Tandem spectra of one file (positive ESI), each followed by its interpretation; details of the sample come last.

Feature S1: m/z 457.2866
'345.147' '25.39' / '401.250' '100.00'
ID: Best ion formula, uncertain: C28H42O3P+. This scan alone may not settle the call. Much of the strong signal is not assigned to this ion. Eluted at 18.6 min.

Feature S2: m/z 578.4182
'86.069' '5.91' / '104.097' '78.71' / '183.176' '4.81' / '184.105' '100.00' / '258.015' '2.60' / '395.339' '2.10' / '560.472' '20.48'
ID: Composition C30H61NO7P+; not identified further. This scan alone may not settle the call. Much of the strong signal is not assigned to this ion. Eluted at 18.6 min.

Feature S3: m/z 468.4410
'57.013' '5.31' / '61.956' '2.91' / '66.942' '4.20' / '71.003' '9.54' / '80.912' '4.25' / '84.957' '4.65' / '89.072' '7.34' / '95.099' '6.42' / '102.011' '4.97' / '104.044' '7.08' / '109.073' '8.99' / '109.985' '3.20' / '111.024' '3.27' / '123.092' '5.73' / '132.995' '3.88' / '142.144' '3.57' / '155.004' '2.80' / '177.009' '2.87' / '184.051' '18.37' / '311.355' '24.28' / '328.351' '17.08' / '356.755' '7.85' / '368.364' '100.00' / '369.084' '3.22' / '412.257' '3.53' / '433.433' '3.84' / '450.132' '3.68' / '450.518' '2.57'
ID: Best ion formula, uncertain: C29H58NO3+. Eluted at 18.6 min.

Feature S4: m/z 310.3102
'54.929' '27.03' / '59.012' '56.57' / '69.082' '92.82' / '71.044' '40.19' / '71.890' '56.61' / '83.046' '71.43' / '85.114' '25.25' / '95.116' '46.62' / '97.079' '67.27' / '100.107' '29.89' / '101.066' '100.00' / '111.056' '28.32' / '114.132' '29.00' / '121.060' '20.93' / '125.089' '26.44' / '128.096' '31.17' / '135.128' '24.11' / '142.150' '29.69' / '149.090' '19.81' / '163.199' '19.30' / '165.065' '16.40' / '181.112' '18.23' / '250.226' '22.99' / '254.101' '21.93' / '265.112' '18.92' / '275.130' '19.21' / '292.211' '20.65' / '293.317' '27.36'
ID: No confident match or formula. Eluted at 18.6 min.

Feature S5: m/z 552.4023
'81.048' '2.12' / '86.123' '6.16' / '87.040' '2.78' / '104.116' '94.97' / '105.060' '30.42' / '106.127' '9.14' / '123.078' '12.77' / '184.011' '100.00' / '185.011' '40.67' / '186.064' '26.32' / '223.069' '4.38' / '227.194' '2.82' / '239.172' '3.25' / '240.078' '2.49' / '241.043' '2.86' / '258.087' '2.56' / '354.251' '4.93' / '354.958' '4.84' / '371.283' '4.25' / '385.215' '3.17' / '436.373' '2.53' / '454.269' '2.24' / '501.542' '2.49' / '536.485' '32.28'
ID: Composition C28H59NO7P+; not identified further. This scan alone may not settle the call. Much of the strong signal is not assigned to this ion. Eluted at 18.6 min.

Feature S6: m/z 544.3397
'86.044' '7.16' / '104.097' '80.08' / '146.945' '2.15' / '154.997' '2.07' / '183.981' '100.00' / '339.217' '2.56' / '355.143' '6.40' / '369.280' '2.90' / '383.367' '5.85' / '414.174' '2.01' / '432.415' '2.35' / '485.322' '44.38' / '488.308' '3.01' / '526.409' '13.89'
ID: Best ion formula, uncertain: C28H51NO7P+. This scan alone may not settle the call. Eluted at 18.6 min.

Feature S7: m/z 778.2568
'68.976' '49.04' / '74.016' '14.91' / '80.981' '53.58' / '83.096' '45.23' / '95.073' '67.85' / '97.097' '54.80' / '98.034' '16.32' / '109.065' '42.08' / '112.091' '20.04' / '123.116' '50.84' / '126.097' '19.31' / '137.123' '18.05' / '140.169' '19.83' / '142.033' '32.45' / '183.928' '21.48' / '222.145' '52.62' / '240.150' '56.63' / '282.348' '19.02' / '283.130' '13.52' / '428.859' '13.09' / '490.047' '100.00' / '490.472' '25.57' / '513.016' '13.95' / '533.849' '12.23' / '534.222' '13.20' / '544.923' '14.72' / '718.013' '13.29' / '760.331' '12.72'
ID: No confident match or formula. Eluted at 18.6 min.

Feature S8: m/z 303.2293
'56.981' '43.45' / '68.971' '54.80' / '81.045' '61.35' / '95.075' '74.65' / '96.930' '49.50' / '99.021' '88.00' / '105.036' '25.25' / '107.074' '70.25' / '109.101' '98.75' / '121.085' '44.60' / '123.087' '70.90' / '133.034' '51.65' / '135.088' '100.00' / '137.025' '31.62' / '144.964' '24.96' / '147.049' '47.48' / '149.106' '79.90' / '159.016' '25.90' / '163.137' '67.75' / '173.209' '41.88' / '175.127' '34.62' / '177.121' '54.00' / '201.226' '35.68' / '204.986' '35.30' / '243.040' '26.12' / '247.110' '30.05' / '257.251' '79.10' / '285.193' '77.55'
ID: Unknown. Eluted at 18.6 min.

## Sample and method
Sample origin: Homo sapiens
Mass spectrometer: Orbitrap Eclipse
Material: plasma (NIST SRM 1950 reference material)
Method: MS/MS in quadrupole linear ion trap
Project: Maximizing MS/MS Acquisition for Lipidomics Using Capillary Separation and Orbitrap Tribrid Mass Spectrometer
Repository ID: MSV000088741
